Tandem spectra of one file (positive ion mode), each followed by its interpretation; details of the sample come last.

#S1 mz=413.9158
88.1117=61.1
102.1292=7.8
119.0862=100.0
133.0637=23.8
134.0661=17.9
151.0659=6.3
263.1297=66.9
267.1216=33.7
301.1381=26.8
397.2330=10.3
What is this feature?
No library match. No confident formula. Fragments with one fitting formula: 119.0862 C9H11+, 88.1117 C5H14N+. Eluted at 36 s.

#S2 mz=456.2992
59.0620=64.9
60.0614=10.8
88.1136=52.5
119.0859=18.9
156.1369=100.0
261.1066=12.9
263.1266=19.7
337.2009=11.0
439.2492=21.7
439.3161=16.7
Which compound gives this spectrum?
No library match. No confident formula. Fragments with one fitting formula: 119.0859 C9H11+. Eluted at 65 s.

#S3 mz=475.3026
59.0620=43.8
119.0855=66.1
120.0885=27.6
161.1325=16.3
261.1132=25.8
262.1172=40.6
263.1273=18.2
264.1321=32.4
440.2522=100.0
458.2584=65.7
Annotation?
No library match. No confident formula. Fragments with one fitting formula: 161.1325 C12H17+, 119.0855 C9H11+. Eluted at 65 s.

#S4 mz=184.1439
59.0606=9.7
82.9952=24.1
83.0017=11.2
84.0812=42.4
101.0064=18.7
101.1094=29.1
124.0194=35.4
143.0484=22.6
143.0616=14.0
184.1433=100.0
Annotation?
Ion formula probably C9H18N3O+. The call may need more than this one scan. Eluted at 79 s.

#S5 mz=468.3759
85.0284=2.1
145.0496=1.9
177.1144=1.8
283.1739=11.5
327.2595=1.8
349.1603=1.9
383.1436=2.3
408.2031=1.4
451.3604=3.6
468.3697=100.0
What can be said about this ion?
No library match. No confident formula. Fragments with one fitting formula: 85.0284 C4H5O2+. Eluted at 86 s.

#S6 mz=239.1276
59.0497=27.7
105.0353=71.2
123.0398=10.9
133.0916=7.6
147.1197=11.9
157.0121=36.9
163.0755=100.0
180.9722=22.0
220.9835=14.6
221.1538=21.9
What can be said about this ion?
Composition C13H19O4+; not identified further. A better scan would help confirm this. Eluted at 94 s.

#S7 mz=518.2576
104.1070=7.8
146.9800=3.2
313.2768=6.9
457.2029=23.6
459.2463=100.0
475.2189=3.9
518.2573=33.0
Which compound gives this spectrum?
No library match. Formula candidates: C24H40NO11+, score 0.35. Fragments with one fitting formula: 104.1070 C5H14NO+. Eluted at 107 s.

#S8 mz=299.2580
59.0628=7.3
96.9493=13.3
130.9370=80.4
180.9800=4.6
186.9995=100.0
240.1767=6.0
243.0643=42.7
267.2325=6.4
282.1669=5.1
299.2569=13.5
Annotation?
Ion formula probably C18H35O3+. This ion alone may not settle the call. Much of the strong signal is not assigned to this ion. Eluted at 117 s.

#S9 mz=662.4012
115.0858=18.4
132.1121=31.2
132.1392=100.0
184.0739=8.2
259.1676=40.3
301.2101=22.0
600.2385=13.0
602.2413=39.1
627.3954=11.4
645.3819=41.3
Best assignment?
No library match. No confident formula. Fragments with one fitting formula: 132.1121 C5H14N3O+, 115.0858 C5H11N2O+. Eluted at 136 s.

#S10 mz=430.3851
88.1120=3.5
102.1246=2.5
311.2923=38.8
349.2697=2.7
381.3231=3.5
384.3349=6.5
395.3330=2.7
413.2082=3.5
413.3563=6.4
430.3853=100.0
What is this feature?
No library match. No confident formula. Mass differences fit NH3 to 413.3563. Fragments with one fitting formula: 88.1120 C5H14N+. Eluted at 183 s.

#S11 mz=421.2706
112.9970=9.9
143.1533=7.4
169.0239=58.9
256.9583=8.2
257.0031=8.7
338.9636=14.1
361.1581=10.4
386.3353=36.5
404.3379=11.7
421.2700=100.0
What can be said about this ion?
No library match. No confident formula. Fragments with one fitting formula: 169.0239 C6H5N2O4+, 143.1533 C8H19N2+. Eluted at 202 s.

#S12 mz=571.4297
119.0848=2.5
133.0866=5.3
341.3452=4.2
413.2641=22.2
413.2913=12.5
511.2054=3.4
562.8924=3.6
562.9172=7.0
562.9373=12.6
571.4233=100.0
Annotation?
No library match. No confident formula. Fragments with one fitting formula: 133.0866 C6H13O3+, 119.0848 C9H11+. Eluted at 222 s.

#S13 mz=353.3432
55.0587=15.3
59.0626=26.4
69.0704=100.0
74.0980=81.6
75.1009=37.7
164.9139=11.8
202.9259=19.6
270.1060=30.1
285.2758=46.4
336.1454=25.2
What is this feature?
Ion formula probably C23H45O2+. A better scan would help confirm this. Eluted at 307 s.

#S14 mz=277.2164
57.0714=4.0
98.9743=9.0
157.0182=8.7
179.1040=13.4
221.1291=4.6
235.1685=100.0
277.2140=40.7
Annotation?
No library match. Formula candidates: C18H29O2+, score 0.09. Mass differences fit C3H6 to 235.1685. Eluted at 314 s.

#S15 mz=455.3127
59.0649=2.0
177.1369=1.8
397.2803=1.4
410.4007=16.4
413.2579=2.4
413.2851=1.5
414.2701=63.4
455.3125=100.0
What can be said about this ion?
Composition C27H44NaO4+; not identified further. This ion alone may not settle the call. Eluted at 315 s.

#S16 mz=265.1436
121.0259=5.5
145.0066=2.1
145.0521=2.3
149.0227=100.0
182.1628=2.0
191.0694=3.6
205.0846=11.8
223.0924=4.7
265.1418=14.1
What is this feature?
Tentatively CCCCOC(=O)c1ccccc1C(=O)OCCC or a related isomer (C15H20O4, [M+H]+). Class: Benzene and substituted derivatives. Eluted at 317 s.
Chance of each structure for C15H20O4 [M+H]+: CCCCOC(=O)c1ccccc1C(=O)OCCC, p=26%; other, p=74%
Annotated peaks: 265.1418 precursor; 205.0846 C12H13O3+ loss of C3H8O; 149.0227 C8H5O3+

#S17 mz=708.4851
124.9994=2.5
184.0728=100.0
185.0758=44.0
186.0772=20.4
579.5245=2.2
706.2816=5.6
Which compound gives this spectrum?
C36H71NO10P+; most likely C36H70NO10P as [M+H]+. No structure assigned. Eluted at 368 s.
Annotated peaks: 184.0728 C5H15NO4P+

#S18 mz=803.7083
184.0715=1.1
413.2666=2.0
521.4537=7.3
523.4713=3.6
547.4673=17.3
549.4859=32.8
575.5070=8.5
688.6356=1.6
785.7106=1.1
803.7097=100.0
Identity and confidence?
C51H95O6+; most likely C51H94O6 as [M+H]+. No structure assigned. Class: Glycerolipids. Eluted at 608 s.
Annotated peaks: 803.7097 precursor; 549.4859 C35H65O4+; 547.4673 C35H63O4+; 523.4713 C33H63O4+; 521.4537 C33H61O4+

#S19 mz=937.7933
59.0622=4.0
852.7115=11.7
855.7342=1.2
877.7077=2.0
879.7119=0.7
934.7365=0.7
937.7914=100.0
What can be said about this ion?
Ion formula probably C59H105N2O6+. This ion alone may not settle the call. Eluted at 609 s.

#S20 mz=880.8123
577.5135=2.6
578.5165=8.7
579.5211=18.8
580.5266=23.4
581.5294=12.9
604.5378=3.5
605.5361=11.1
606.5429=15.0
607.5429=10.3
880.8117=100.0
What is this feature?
Ion formula probably C55H108NO6+. What was isolated is the M+2 isotope of that ion. Eluted at 639 s.

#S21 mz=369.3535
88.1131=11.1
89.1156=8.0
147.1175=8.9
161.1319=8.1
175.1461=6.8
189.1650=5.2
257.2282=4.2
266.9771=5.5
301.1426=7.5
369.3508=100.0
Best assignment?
Composition C27H45+; not identified further. Eluted at 648 s.

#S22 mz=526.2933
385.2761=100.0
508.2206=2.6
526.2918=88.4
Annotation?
Ion formula probably C27H45NO7P+. A better scan would help confirm this. Eluted at 649 s.

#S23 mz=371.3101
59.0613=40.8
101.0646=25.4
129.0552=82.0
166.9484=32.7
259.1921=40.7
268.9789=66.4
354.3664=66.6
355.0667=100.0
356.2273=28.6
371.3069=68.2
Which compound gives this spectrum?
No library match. No confident formula. Fragments with one fitting formula: 129.0552 C6H9O3+. Eluted at 655 s.

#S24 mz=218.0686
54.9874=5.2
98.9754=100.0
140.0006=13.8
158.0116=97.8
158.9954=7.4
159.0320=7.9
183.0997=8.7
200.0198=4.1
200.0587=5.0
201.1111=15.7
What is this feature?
Likely calcium adduct ion: CaC7H16NO4+. Eluted at 740 s.

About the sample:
Organism or sample type: Mus musculus
Material: sciatic nerve
Time: 16 weeks of age
Treatment: control diet
Strain: C57BL/6
Title: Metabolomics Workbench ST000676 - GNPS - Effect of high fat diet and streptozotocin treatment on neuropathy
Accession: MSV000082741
